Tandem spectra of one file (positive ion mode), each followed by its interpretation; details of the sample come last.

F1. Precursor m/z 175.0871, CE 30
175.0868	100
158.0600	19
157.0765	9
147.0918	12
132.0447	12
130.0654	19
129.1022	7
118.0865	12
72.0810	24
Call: Best ion formula, uncertain: C10H11N2O+.
Peak formulas, by exact mass: m/z 130.0654 C9H8N+ loss of CH3NO | m/z 132.0447 C8H6NO+ loss of C2H5N | m/z 147.0918 C9H11N2+ loss of CO | m/z 157.0765 C10H9N2+ loss of H2O | m/z 158.0600 C10H8NO+ loss of NH3 | m/z 175.0868 precursor

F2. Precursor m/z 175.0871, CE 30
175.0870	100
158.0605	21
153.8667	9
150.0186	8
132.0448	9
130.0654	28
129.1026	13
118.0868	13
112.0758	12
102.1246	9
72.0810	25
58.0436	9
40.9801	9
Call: Composition C10H11N2O+; not identified further. A better scan would help confirm this.

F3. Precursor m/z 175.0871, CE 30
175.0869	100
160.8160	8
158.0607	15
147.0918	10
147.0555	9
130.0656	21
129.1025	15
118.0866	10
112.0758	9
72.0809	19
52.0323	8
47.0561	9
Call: Best ion formula, uncertain: C10H11N2O+.

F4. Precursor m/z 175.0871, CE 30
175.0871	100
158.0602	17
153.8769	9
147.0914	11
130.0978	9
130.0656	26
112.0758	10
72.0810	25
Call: Likely formula C10H10N2O ([M+H]+, ion C10H11N2O+).
Candidates for C10H10N2O [M+H]+, with the chance of each: 0.35 indole-3-acetamide, NC(=O)Cc1c[nH]c2ccccc12 | 0.65 none of these
Peak formulas, by exact mass: m/z 130.0656 C9H8N+ loss of CH3NO | m/z 147.0914 C9H11N2+ loss of CO | m/z 158.0602 C10H8NO+ loss of NH3 | m/z 175.0871 precursor

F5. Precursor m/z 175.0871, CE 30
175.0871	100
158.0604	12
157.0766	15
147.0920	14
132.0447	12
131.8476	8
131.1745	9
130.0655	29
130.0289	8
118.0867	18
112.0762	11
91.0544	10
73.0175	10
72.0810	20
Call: Tentatively indole-3-acetamide, NC(=O)Cc1c[nH]c2ccccc12 (C10H10N2O, [M+H]+).
Candidates for C10H10N2O [M+H]+, with the chance of each: 0.68 indole-3-acetamide, NC(=O)Cc1c[nH]c2ccccc12 | 0.05 N-(1H-indol-3-ylmethyl)formamide, O=CNCc1c[nH]c2ccccc12 | 0.27 none of these
Peak formulas, by exact mass: m/z 91.0544 C7H7+ loss of C3H4N2O | m/z 130.0655 C9H8N+ loss of CH3NO | m/z 132.0447 C8H6NO+ loss of C2H5N | m/z 147.0920 C9H11N2+ loss of CO | m/z 157.0766 C10H9N2+ loss of H2O | m/z 158.0604 C10H8NO+ loss of NH3 | m/z 175.0871 precursor

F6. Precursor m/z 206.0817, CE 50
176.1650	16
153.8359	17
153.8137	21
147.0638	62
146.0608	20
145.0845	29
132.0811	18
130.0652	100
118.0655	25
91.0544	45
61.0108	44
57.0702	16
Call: [M+H]+ of C11H11NO3, probably Indolelactic acid, O=C(O)C(O)Cc1c[nH]c2ccccc12.
Candidates for C11H11NO3 [M+H]+, with the chance of each: 0.76 Indolelactic acid, O=C(O)C(O)Cc1c[nH]c2ccccc12 | 0.24 none of these
Peak formulas, by exact mass: m/z 91.0544 C7H7+ | m/z 118.0655 C8H8N+ from *c1c[nH]c2ccccc12 | m/z 130.0652 C9H8N+ indolylmethyl (quinolinium) | m/z 132.0811 C9H10N+ from *Cc1c[nH]c2ccccc12 | m/z 146.0608 C9H8NO+ loss of C2H4O2

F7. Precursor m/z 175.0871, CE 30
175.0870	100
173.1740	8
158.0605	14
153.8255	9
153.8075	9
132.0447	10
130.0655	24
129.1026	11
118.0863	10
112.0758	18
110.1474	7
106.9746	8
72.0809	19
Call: Composition C10H11N2O+; not identified further. A better scan would help confirm this.

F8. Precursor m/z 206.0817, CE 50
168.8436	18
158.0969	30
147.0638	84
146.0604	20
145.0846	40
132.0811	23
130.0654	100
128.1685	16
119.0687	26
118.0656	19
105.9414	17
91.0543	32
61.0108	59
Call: [M+H]+ of C11H11NO3, probably Indolelactic acid, O=C(O)C(O)Cc1c[nH]c2ccccc12. Much of the strong signal is not assigned to this ion.

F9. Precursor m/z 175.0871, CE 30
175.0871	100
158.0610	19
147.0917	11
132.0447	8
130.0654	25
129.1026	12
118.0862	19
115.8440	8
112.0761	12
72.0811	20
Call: Best ion formula, uncertain: C10H11N2O+.

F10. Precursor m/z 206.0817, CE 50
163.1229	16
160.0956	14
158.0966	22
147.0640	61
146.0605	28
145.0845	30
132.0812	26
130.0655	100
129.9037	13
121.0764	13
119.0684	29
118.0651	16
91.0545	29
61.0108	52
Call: [M+H]+ of C11H11NO3, probably Indolelactic acid, O=C(O)C(O)Cc1c[nH]c2ccccc12. Much of the strong signal is not assigned to this ion.

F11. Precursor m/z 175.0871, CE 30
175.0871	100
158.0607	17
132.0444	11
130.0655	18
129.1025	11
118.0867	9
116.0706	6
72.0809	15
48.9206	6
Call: Tentatively indole-3-acetamide, NC(=O)Cc1c[nH]c2ccccc12 (C10H10N2O, [M+H]+).

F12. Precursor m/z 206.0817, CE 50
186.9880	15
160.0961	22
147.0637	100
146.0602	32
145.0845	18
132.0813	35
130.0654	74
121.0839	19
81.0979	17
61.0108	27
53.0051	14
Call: Best ion formula, uncertain: C11H12NO3+. Much of the strong signal is not assigned to this ion.

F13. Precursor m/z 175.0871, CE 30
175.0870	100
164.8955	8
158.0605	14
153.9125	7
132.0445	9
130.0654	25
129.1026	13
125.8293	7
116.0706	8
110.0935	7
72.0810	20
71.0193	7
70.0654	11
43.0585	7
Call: Composition C10H11N2O+; not identified further. A better scan would help confirm this.

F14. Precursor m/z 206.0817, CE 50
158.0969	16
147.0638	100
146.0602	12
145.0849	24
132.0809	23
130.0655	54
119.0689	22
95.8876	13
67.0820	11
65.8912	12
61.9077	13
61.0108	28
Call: Best ion formula, uncertain: C11H12NO3+. Much of the strong signal is not assigned to this ion.

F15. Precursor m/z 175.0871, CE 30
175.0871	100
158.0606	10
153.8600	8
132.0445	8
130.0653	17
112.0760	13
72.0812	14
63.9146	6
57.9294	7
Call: Likely formula C10H10N2O ([M+H]+, ion C10H11N2O+).

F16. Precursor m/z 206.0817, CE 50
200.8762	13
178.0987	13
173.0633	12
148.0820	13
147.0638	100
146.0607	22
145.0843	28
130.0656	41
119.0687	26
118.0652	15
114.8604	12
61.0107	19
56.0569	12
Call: Composition C11H12NO3+; not identified further. Much of the strong signal is not assigned to this ion.

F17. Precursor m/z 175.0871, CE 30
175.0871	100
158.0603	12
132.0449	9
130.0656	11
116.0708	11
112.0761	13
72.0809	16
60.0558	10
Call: Composition C10H11N2O+; not identified further. A better scan would help confirm this.

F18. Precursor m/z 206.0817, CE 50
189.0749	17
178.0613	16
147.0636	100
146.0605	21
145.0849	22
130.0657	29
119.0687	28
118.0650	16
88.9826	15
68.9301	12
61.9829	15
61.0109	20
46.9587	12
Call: Composition C11H12NO3+; not identified further. Much of the strong signal is not assigned to this ion.

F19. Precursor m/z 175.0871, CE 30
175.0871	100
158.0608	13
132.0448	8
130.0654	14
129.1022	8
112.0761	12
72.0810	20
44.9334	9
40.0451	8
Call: Composition C10H11N2O+; not identified further. A better scan would help confirm this.

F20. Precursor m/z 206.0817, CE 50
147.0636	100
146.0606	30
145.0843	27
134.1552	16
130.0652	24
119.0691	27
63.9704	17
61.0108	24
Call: Composition C11H12NO3+; not identified further. Much of the strong signal is not assigned to this ion.

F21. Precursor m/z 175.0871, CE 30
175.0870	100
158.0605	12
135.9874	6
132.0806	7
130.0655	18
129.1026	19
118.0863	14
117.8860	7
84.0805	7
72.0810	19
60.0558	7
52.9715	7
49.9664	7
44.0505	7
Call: Composition C10H11N2O+; not identified further. A better scan would help confirm this.

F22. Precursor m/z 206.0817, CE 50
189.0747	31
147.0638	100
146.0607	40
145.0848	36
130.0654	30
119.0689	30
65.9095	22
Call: Composition C11H12NO3+; not identified further. Much of the strong signal is not assigned to this ion.

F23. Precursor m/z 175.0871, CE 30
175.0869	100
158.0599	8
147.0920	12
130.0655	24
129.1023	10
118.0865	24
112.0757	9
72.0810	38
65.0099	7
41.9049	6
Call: Best ion formula, uncertain: C10H11N2O+.

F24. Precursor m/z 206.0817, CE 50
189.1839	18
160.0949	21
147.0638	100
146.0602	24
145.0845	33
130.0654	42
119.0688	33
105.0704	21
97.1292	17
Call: Likely siloxane background ion.

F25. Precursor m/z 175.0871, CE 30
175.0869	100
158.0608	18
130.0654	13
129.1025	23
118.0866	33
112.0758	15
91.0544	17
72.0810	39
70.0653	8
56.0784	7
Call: Composition C10H11N2O+; not identified further. A better scan would help confirm this.

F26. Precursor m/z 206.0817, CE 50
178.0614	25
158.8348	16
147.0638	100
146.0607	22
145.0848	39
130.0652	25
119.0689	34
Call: Composition C11H12NO3+; not identified further. Much of the strong signal is not assigned to this ion.

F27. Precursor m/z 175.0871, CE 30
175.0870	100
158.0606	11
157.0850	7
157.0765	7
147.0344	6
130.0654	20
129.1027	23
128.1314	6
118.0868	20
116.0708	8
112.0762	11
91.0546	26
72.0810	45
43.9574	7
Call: Best ion formula, uncertain: C10H11N2O+.

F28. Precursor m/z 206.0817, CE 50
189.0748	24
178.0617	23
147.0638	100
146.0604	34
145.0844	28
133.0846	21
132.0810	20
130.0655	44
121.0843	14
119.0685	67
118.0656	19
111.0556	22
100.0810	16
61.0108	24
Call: Best ion formula, uncertain: C11H12NO3+. Much of the strong signal is not assigned to this ion.

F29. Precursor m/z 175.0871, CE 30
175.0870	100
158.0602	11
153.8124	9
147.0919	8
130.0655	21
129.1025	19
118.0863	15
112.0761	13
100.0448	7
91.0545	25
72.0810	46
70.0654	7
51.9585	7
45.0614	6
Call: Best ion formula, uncertain: C10H11N2O+.

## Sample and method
Source: Bacteroides uniformis
Instrument: Thermo Orbitrap Exploris 480
Medium: tryptic soy broth
Material: culture supernatant
Strain: strain B5
Sample metadata: chromatography: Reversed phase; CORTECS UPLC T3 (50 x 2.1mm, 1.6um); sample source: Human gut bacteria; condition: MECFS
Study: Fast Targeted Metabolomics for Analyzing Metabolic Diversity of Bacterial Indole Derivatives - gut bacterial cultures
